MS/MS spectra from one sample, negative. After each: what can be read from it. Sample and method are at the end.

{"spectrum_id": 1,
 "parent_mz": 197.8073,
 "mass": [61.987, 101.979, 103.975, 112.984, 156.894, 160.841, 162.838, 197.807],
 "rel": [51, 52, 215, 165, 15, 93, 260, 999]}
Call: Reads as inorganic or metal-containing ion. (p = 0.80). Observed at 2115 s. Energy setting: 21.5.

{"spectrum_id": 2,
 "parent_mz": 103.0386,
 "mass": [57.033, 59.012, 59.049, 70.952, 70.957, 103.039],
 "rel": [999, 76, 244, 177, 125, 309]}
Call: Mass differences fit CO2 to 59.049, CH2O2 to 57.033. Observed at 2114 s. Energy setting: 21.5.

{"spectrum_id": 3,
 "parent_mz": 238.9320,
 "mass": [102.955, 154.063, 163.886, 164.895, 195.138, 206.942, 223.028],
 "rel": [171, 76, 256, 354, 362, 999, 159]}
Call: Reads as inorganic or metal-containing ion. (p = 0.80). Observed at 2114 s. Energy setting: 21.5.

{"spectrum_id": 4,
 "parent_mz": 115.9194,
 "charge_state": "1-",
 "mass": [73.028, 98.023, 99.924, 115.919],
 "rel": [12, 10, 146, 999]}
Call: Reads as inorganic or metal-containing ion. (p = 0.80). Observed at 2115 s. Energy setting: 21.5.

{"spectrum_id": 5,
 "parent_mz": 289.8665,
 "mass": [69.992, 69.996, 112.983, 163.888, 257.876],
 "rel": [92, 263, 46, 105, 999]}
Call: Reads as inorganic or metal-containing ion. A better scan would help confirm this. (p = 0.78). Observed at 2114 s. Energy setting: 21.5.

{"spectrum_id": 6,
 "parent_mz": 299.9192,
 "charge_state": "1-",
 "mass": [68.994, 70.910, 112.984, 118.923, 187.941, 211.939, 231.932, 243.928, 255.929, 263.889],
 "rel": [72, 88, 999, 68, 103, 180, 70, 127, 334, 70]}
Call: Reads as inorganic or metal-containing ion. (p = 0.80). Observed at 2115 s. Energy setting: 21.5.

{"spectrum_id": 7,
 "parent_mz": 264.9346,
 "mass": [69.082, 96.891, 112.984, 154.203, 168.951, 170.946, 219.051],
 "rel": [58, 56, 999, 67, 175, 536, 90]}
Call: Reads as inorganic or metal-containing ion. (p = 0.80). Observed at 2115 s. Energy setting: 21.5.

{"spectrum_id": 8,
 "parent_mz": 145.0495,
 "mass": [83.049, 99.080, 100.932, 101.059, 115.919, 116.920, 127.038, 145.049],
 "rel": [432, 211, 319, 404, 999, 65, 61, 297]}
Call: Reads as inorganic or metal-containing ion. A better scan would help confirm this. (p = 0.78) The spectrum may be mixed. Observed at 2115 s. Energy setting: 21.5.

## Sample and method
Organism or sample type: Solanum lycopersicum
Instrument: Thermo Q Exactive Plus Orbitrap
Sample metadata: extract: isopropanol/chloroform/methanol lipid extraction; strain: Moneymaker; treatment: hypoxia (48 h waterlogging); material: roots; method: C30 reversed phase, negative mode; chromatography: Reversed phase; Thermo Accucore C30 (150 x 2.1mm,2.6um)
Project: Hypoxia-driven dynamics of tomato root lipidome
